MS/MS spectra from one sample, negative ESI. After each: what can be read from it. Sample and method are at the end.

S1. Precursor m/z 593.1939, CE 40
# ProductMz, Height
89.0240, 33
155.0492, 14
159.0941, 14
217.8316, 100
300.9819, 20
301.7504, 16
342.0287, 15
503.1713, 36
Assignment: Tentative composition C21H37O19-. This scan alone may not settle the call. Some main peaks are unassigned, so the spectrum may be mixed. Observed at 1.9 min.

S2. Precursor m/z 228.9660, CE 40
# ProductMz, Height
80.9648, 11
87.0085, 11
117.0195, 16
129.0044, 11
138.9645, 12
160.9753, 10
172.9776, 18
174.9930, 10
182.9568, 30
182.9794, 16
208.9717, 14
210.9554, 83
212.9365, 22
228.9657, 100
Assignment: Reads as inorganic or metal-containing ion. Estimated probability 0.80. The spectrum may be mixed. Observed at 1.9 min.

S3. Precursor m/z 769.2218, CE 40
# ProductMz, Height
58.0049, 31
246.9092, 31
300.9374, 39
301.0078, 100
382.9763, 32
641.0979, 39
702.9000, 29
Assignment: Tentative composition C34H41O20-. This scan alone may not settle the call. Observed at 1.9 min.

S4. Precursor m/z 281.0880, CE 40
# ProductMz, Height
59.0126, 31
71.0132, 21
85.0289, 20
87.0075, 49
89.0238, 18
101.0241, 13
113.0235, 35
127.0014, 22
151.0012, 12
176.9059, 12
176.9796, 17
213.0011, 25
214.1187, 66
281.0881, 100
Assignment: Losses from the precursor: C6H12O6 to 101.0241. Observed at 1.9 min.

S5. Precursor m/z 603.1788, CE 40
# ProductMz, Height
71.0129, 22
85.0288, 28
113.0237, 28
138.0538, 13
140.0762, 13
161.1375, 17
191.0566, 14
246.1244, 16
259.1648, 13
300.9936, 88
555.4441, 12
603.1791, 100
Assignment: Not annotated. Observed at 1.9 min.

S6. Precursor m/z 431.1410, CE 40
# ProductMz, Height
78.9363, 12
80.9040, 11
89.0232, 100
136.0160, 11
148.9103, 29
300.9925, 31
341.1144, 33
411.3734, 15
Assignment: Tentative composition C15H27O14-. This scan alone may not settle the call. Some main peaks are unassigned, so the spectrum may be mixed. Observed at 1.9 min.

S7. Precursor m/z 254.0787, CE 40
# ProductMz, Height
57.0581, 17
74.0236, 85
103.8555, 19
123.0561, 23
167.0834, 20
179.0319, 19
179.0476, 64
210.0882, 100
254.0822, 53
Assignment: Losses from the precursor: CO2 to 210.0882. Observed at 1.9 min.

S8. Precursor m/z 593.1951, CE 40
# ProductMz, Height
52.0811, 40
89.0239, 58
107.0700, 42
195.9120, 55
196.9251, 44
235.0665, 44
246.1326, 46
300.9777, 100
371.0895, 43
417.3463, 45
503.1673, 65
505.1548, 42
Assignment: Tentative composition C21H37O19-. This scan alone may not settle the call. Some main peaks are unassigned, so the spectrum may be mixed. Observed at 1.9 min.

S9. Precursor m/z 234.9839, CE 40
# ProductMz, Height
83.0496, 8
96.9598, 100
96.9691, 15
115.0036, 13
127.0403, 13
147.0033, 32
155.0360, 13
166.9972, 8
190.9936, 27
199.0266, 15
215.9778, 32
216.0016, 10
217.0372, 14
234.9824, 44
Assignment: No annotation. The spectrum may be mixed. Observed at 1.9 min.

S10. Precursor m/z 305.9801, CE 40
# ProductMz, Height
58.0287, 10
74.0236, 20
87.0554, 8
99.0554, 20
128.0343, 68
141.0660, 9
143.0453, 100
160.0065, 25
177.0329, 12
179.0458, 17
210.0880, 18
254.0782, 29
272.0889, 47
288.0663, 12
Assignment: No confident match or formula. The spectrum may be mixed. Observed at 1.9 min.

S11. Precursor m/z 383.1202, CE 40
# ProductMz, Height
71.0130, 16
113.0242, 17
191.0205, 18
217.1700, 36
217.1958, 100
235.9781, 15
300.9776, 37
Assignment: Tentative composition C14H23O12-. This scan alone may not settle the call. Some main peaks are unassigned, so the spectrum may be mixed. Observed at 1.9 min.

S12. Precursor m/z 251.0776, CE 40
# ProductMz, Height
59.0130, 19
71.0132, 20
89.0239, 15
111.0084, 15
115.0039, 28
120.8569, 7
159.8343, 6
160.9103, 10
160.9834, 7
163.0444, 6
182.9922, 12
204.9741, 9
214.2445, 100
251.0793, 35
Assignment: Tentative composition C9H15O8-. This scan alone may not settle the call. The spectrum may be mixed. Observed at 1.9 min.

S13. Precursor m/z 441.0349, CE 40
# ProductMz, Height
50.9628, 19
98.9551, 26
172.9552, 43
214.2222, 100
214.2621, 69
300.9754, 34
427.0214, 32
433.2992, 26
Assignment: Reads as inorganic or metal-containing ion. This scan alone may not settle the call. Estimated probability 0.74. Observed at 1.9 min.

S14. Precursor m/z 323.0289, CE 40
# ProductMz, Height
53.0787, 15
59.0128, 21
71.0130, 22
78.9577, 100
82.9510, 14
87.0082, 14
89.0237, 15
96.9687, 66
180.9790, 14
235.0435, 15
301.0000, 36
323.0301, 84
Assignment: Not annotated. Observed at 2.0 min.

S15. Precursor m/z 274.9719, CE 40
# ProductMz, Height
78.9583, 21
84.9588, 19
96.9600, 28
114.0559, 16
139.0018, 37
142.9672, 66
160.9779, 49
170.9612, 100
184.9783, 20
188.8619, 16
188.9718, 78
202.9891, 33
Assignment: Reads as inorganic or metal-containing ion. Estimated probability 0.80. Observed at 2.0 min.

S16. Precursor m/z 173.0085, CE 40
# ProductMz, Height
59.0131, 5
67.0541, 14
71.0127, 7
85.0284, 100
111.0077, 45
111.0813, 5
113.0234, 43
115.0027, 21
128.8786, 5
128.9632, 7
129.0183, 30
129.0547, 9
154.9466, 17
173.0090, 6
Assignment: Losses from the precursor: CO2 to 129.0183. Formula candidates: C6H5O6- (54% of fragment height). If C6H5O6-: fragment formulas: 129.0183 C5H5O4-, 115.0027 C4H3O4-, 111.0077 C5H3O3-, 85.0284 C4H5O2-, 71.0127 C3H3O2-, 59.0131 C2H3O2-. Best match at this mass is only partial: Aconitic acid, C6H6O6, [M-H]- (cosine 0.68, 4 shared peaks). The spectrum may be mixed. Observed at 2.0 min.

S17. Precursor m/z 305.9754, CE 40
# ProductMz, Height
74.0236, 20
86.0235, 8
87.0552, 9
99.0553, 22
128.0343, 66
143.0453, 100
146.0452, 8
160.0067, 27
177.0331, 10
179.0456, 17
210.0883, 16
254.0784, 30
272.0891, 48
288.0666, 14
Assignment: No confident match or formula. The spectrum may be mixed. Observed at 2.0 min.

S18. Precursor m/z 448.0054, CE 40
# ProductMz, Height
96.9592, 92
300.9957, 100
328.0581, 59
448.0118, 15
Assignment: Reads as inorganic or metal-containing ion. This scan alone may not settle the call. Estimated probability 0.78. Observed at 2.0 min.

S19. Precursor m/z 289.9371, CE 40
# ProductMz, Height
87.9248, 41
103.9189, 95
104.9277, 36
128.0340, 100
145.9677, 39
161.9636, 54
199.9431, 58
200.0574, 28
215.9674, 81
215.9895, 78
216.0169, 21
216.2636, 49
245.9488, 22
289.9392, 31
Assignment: Reads as inorganic or metal-containing ion. Estimated probability 0.80. Observed at 2.0 min.

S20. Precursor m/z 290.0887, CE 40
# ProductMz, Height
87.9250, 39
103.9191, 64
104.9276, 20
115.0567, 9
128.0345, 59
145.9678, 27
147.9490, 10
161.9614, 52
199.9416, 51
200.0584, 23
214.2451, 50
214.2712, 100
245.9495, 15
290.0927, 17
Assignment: Tentative composition C11H16NO8-. Some main peaks are unassigned, so the spectrum may be mixed. The spectrum may be mixed. Observed at 2.0 min.

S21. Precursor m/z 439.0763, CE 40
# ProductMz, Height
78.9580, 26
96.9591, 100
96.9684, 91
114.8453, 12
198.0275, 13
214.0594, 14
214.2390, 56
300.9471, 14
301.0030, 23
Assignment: Reads as inorganic or metal-containing ion. Estimated probability 0.80. Observed at 2.0 min.

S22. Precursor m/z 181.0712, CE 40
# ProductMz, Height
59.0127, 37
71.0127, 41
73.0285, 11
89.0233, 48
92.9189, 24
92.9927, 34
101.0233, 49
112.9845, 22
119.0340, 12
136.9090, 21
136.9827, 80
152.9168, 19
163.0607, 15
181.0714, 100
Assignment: The ion is C6H13O6-. Estimated probability 0.96. Observed at 2.0 min.
Annotated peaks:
- 181.0714 C6H13O6- (precursor)
- 163.0607 C6H11O5- loss of H2O
- 119.0340 C4H7O4- loss of C2H6O2
- 101.0233 C4H5O3- loss of C2H8O3
- 89.0233 C3H5O3- loss of C3H8O3
- 73.0285 C3H5O2-
- 71.0127 C3H3O2-
- 59.0127 C2H3O2-

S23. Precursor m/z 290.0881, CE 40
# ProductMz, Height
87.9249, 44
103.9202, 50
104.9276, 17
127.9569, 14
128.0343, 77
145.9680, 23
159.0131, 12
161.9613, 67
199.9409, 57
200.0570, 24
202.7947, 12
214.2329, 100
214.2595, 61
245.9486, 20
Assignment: C11H16NO8-; most likely C11H17NO8 as [M-H]-. No structure assigned. Some main peaks are unassigned, so the spectrum may be mixed. The spectrum may be mixed. Observed at 2.0 min.

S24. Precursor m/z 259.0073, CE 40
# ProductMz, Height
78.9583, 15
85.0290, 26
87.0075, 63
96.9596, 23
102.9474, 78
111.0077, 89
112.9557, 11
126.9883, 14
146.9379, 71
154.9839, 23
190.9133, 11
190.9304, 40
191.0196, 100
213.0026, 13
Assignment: The ion is C7H8NaO9-. Another ion of the same compound would help confirm this. Observed at 2.0 min.

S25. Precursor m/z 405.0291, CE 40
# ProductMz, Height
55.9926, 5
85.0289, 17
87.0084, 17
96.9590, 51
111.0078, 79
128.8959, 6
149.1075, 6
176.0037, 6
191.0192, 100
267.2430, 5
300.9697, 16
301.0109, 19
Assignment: Formula candidates: C10H19N2O9P2S- (87% of fragment height). Observed at 2.0 min.

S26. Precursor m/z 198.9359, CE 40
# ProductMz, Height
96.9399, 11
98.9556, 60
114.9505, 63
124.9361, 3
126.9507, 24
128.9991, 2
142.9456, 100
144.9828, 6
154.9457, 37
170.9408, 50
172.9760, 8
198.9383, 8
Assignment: Reads as inorganic or metal-containing ion. Estimated probability 0.80. Observed at 2.0 min.

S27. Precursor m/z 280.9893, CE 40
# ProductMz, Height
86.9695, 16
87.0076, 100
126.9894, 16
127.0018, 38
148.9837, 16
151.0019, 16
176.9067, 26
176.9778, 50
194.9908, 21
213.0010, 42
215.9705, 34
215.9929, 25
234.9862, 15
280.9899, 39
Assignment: Unassigned. Observed at 2.0 min.

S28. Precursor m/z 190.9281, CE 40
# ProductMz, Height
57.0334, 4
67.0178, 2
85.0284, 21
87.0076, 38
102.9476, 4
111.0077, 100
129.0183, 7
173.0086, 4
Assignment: Unknown. The spectrum may be mixed. Observed at 2.0 min.

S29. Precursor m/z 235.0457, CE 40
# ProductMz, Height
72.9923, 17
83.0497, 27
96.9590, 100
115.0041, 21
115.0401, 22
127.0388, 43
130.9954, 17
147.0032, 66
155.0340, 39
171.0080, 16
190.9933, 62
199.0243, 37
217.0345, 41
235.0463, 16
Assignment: Tentative composition C8H11O8-. This scan alone may not settle the call. The spectrum may be mixed. Observed at 2.0 min.

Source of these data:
Species: Triticum aestivum
Acquired on: Thermo Q Exactive HF-X Orbitrap
Study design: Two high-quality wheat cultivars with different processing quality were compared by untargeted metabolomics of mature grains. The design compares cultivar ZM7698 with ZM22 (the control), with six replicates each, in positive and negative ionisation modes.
Sample: method: negative polarity, C18; material: grain; strain: Zhengmai 7698; extract: 80% methanol; sample source: wheat grains
Data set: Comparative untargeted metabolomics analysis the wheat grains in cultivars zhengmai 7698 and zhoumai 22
